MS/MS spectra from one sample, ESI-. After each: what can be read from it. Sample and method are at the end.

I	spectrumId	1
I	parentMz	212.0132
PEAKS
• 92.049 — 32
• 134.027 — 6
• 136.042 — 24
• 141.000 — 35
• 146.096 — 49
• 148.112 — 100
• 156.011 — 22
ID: Unknown. The spectrum may be mixed. RT 4.2 min. Energy setting: 30.

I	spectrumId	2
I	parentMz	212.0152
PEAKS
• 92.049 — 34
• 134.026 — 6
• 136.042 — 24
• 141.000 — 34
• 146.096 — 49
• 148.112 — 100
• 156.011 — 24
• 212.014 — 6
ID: Unknown. The spectrum may be mixed. RT 4.1 min. Energy setting: 30.

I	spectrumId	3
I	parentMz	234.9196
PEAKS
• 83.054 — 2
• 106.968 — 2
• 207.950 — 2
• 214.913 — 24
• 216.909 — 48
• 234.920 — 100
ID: Likely inorganic or metal-containing ion. A better scan would help confirm this. RT 4.2 min. Energy setting: 30.

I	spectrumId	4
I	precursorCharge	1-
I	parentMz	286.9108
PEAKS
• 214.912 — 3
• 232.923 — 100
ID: Likely inorganic or metal-containing ion. A better scan would help confirm this. RT 4.1 min. Energy setting: 30.

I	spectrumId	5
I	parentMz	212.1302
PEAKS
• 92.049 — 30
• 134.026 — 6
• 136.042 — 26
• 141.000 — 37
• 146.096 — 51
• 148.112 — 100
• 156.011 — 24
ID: Losses from the precursor: CH2O2 + H2O to 148.112. The spectrum may be mixed. RT 4.1 min. Energy setting: 30.

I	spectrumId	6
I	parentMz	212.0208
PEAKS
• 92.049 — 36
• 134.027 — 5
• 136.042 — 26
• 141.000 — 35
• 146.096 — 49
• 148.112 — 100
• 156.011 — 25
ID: Unassigned. The spectrum may be mixed. RT 4.1 min. Energy setting: 30.

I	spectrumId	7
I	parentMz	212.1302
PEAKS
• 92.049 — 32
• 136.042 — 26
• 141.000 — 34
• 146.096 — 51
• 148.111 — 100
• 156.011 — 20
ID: Losses from the precursor: CH2O2 + H2O to 148.111. The spectrum may be mixed. RT 4.2 min. Energy setting: 30.

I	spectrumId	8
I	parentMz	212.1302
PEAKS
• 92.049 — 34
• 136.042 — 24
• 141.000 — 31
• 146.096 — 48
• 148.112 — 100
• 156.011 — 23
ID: Tentative formulas, best first: C11H18NO3-, score 0.71. The first would be C11H19NO3 as [M-H]-. If C11H18NO3-: fragment formulas: 148.112 C10H14N-, 146.096 C10H12N-, 92.049 C6H6N-. Losses from the precursor: CH2O2 + H2O to 148.112. The spectrum may be mixed. RT 4.2 min. Energy setting: 30.

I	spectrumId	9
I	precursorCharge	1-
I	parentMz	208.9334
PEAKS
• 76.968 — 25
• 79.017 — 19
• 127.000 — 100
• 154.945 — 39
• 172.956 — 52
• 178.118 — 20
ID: Likely inorganic or metal-containing ion. A better scan would help confirm this. RT 4.1 min. Energy setting: 30.

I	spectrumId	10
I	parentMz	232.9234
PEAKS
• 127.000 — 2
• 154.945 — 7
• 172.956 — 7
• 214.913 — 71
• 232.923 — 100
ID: Likely inorganic or metal-containing ion. RT 4.1 min. Energy setting: 30.

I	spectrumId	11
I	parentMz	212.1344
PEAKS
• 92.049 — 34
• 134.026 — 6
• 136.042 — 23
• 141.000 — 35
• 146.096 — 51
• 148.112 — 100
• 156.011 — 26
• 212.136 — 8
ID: Unassigned. The spectrum may be mixed. RT 4.1 min. Energy setting: 30.

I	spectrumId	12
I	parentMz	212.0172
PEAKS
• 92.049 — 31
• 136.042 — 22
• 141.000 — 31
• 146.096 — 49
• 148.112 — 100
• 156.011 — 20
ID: Unknown. The spectrum may be mixed. RT 4.2 min. Energy setting: 30.

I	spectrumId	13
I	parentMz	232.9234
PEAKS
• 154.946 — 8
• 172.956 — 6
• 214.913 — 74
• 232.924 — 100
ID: Likely inorganic or metal-containing ion. RT 4.2 min. Energy setting: 30.

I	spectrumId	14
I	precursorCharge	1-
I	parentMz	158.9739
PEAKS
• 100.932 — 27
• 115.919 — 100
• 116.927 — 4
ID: Likely inorganic or metal-containing ion. RT 4.2 min. Energy setting: 30.

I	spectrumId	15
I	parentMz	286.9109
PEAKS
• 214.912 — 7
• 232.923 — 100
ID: Likely inorganic or metal-containing ion. A better scan would help confirm this. RT 4.1 min. Energy setting: 30.

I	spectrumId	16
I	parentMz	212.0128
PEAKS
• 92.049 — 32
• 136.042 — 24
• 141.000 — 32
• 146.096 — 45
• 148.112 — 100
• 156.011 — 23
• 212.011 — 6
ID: No confident match or formula. The spectrum may be mixed. RT 4.1 min. Energy setting: 30.

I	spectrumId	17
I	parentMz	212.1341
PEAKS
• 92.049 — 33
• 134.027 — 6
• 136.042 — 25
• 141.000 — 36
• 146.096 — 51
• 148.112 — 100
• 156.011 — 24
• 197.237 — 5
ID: Not annotated. The spectrum may be mixed. RT 4.2 min. Energy setting: 30.

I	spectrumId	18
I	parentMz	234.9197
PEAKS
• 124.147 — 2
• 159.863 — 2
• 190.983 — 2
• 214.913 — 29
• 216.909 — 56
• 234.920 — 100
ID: Likely inorganic or metal-containing ion. A better scan would help confirm this. RT 4.1 min. Energy setting: 30.

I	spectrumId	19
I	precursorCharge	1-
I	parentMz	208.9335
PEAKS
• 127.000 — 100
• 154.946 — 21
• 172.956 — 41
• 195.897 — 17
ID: Likely inorganic or metal-containing ion. A better scan would help confirm this. RT 4.2 min. Energy setting: 30.

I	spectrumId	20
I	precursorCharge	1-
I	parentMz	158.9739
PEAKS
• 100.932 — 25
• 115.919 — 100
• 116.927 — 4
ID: Likely inorganic or metal-containing ion. RT 4.1 min. Energy setting: 30.

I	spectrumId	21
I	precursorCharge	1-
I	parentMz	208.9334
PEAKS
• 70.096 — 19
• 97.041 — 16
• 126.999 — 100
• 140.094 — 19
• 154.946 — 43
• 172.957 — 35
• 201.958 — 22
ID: Best ion formula, uncertain: C7H4Cl3O-. A better scan would help confirm this. Much of the strong signal is not assigned to this ion. RT 4.1 min. Energy setting: 30.

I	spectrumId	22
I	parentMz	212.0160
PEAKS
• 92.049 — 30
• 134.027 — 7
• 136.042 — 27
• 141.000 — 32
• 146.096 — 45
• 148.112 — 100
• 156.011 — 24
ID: Unknown. The spectrum may be mixed. RT 4.1 min. Energy setting: 30.

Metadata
Source: Homo sapiens
Acquired on: Thermo Q Exactive Plus Orbitrap
Sample metadata: material: jejunum lumen supernatant; time: time point 2; method: CSH, negative mode; factor: Time point 2
Study: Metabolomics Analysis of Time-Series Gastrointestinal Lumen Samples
